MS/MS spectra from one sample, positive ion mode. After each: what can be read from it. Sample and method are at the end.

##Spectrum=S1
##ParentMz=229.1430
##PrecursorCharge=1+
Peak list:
1) 83.1023 58
2) 111.0772 77
3) 129.0888 335
4) 141.0618 39
5) 147.0541 431
6) 181.1762 98
7) 183.0030 24
8) 185.1397 15
9) 187.0950 11
10) 193.0930 98
11) 197.0040 66
12) 198.9793 20
13) 201.1250 19
14) 211.1339 1000 C12H19O3+ (loss of H2O)
15) 212.1733 11
Annotation: Ion formula probably C12H21O4+. This scan alone may not settle the call. Eluted at 9.5 min.

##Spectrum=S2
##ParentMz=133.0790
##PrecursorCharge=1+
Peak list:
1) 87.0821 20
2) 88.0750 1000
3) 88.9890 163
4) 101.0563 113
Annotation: Ion formula C5H13N2S+; adduct and structure open. This scan alone may not settle the call. Some main peaks are unassigned, so the spectrum may be mixed. Eluted at 9.6 min.

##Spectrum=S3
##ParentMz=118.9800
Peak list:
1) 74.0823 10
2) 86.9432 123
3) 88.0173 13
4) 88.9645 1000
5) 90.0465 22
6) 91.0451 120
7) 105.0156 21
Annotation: Likely inorganic or metal-containing ion. This scan alone may not settle the call. Eluted at 9.6 min.

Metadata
Sample origin: Homo sapiens
Instrument: LTQ Orbitrap Velos (Thermo Scientific)
Material: maternal plasma
Title: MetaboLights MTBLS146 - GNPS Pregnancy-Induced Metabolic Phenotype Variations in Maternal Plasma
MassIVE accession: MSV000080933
